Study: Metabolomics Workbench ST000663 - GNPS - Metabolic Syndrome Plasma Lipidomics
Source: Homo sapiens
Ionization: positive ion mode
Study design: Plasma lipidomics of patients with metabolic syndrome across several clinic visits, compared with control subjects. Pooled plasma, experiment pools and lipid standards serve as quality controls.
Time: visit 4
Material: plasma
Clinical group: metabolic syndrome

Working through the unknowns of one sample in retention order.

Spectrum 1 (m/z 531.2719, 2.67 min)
117.0691 = 2,
119.0855 = 57 <C9H11+>,
133.0643 = 12 <C9H9O+>,
135.0808 = 2,
171.1206 = 1,
235.1443 = 2,
243.1007 = 2,
263.1297 = 7 <C15H19O4+>,
279.1296 = 1,
307.1165 = 3 <C16H19O6+>,
397.2032 = 11 <C24H29O5+>,
411.1779 = 8 <C24H27O6+>,
531.2726 = 100 <precursor>
Interpretation: Best ion formula, uncertain: C33H39O6+. This ion alone may not settle the call. (p = 0.85)

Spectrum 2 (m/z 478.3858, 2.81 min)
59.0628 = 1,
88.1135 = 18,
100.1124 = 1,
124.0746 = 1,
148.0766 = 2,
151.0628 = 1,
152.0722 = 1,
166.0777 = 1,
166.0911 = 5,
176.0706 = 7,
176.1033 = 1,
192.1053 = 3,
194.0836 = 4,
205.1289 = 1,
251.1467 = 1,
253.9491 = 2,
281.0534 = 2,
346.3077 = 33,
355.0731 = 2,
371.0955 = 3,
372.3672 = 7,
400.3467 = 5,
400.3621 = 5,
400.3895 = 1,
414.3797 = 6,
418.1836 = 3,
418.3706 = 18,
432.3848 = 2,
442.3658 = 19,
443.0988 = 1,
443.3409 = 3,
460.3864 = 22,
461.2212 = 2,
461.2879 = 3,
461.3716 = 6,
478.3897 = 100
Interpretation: Best ion formula, uncertain: C29H52NO4+.

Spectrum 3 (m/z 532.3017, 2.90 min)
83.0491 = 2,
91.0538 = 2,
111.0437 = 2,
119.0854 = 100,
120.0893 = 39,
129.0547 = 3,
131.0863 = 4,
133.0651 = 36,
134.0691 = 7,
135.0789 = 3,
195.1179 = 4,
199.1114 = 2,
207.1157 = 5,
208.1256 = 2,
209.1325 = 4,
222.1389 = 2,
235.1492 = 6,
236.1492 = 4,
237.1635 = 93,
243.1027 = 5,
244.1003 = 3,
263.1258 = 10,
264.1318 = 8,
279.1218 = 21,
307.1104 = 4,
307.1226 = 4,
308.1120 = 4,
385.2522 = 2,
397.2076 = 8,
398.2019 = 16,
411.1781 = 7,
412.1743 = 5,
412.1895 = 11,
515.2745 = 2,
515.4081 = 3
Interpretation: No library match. Candidate ion formulas, none certain: C28H42N3O7+ (88% of fragment height). Low-mass fragments fit 119.0854 C9H11+.

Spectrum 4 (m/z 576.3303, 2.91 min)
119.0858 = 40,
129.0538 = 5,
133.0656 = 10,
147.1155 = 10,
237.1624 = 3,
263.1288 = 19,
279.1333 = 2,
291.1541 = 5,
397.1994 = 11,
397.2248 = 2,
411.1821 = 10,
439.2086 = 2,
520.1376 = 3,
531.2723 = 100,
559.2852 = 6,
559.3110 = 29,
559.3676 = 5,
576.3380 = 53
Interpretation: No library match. Formula: undetermined. Neutral losses: C2H7N to 531.2723. Low-mass fragments fit 119.0858 C9H11+.

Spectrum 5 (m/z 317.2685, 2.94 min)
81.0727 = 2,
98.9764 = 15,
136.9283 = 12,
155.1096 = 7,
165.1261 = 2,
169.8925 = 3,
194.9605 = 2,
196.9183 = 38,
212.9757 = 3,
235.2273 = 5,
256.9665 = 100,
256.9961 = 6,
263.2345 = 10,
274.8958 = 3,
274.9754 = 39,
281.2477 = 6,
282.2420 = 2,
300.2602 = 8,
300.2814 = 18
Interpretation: Ion C18H37O4+, likely [M+H]+ of C18H36O4; structure open. Some main peaks are unassigned, so the spectrum may be mixed.

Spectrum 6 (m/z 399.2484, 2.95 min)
57.0700 = 5 <C4H9+>,
59.0633 = 3,
143.0066 = 2,
190.9456 = 3,
199.0730 = 22 <C6H16O5P+>,
232.9712 = 1,
256.9630 = 17,
279.0909 = 3,
287.1086 = 5,
299.1400 = 3,
299.1615 = 49 <C12H28O6P+>,
338.9664 = 29,
399.2497 = 100 <precursor>
Interpretation: Likely Tri(butoxyethyl)phosphate, CCCCOCCOP(=O)(OCCOCCCC)OCCOCCCC or a close isomer (C18H39O7P, [M+H]+). (p = 0.75).
Structure candidates for C18H39O7P [M+H]+, most likely first: Tri(butoxyethyl)phosphate, CCCCOCCOP(=O)(OCCOCCCC)OCCOCCCC: 0.41; something else: 0.59

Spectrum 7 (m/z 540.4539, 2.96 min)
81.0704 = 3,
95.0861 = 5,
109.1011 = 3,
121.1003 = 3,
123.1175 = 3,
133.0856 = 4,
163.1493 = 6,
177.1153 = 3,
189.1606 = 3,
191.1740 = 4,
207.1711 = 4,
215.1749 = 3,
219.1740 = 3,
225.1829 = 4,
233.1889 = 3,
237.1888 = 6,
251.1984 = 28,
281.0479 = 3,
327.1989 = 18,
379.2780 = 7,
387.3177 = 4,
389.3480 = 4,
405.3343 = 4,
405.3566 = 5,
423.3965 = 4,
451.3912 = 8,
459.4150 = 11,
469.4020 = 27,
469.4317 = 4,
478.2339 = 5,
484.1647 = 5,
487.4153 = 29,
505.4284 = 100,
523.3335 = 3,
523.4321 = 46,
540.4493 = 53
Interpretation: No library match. Formula: undetermined. Neutral losses: NH3 to 523.4321. Low-mass fragments fit 163.1493 C12H19+.

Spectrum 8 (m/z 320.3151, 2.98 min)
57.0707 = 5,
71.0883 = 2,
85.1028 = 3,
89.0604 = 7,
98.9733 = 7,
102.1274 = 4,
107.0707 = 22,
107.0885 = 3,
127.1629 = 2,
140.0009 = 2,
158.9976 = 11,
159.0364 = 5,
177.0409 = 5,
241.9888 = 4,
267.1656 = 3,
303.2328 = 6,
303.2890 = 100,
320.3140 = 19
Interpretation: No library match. Formula: undetermined. Neutral losses: NH3 to 303.2890. Low-mass fragments fit 107.0707 C4H11O3+, 89.0604 C4H9O2+, 57.0707 C4H9+.

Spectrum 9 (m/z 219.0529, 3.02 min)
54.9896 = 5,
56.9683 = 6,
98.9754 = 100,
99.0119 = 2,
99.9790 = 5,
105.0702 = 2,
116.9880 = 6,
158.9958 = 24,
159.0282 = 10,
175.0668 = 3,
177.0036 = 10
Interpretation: Likely metal adduct ion. (p = 0.60)

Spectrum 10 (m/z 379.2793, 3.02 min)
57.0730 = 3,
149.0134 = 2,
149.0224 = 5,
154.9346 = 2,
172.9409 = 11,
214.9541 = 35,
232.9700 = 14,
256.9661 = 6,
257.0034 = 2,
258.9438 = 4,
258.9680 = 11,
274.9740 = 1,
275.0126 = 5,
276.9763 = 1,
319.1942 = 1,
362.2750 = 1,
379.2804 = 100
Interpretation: Ion formula C21H40NaO4+; adduct and structure open. This ion alone may not settle the call.

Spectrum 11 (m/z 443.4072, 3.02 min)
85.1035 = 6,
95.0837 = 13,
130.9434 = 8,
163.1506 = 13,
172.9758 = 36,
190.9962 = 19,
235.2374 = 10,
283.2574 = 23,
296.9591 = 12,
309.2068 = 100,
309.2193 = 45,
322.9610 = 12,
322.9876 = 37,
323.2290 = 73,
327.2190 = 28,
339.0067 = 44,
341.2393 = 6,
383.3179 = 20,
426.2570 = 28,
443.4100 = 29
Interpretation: Best ion formula, uncertain: C27H55O4+. A better scan would help confirm this. Some main peaks are unassigned, so the spectrum may be mixed.

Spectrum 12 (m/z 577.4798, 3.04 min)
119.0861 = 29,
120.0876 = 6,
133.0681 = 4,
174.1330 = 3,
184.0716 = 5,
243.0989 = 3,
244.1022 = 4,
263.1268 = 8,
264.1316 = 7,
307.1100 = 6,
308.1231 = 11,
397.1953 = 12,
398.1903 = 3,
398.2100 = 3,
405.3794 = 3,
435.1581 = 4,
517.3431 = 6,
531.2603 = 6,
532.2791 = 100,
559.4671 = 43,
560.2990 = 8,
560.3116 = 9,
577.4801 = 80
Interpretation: Best ion formula, uncertain: C36H65O5+. A better scan would help confirm this.

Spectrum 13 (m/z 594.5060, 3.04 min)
121.1017 = 2,
215.1810 = 2,
279.2342 = 5 <C18H31O2+>,
293.2533 = 2,
293.2606 = 4,
301.2145 = 2,
301.2488 = 2,
319.2636 = 4,
321.2930 = 2,
389.3666 = 3,
391.3561 = 10 <C26H47O2+>,
397.2961 = 3,
403.3510 = 7,
405.3411 = 2,
405.3703 = 3,
405.3900 = 3,
417.3441 = 3,
463.3788 = 5 <C29H51O4+>,
475.3798 = 4,
513.4764 = 4,
523.4516 = 18 <C36H59O2+ (loss of H9NO3)>,
541.4551 = 20,
541.4794 = 7 <C33H65O5+ (loss of C3H3N)>,
558.4579 = 4,
559.4705 = 100 <C36H63O4+ (loss of H2O + NH3)>,
577.4843 = 34 <C36H65O5+ (loss of NH3)>
Interpretation: Ion C36H68NO5+, likely [M+NH4]+ of C36H64O5; structure open. (p = 0.84)

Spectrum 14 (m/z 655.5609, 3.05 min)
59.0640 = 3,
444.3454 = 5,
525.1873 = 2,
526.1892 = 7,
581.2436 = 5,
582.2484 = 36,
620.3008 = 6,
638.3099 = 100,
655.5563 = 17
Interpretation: Ion formula C38H75N2O6+; adduct and structure open. This ion alone may not settle the call. Some main peaks are unassigned, so the spectrum may be mixed.

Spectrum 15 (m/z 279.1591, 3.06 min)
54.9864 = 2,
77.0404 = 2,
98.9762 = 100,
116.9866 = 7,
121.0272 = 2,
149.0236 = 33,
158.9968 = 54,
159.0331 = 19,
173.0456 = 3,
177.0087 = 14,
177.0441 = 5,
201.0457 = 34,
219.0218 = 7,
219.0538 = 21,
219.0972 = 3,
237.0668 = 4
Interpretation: Likely calcium adduct ion: CaC10H27N2O4+. (p = 0.73)
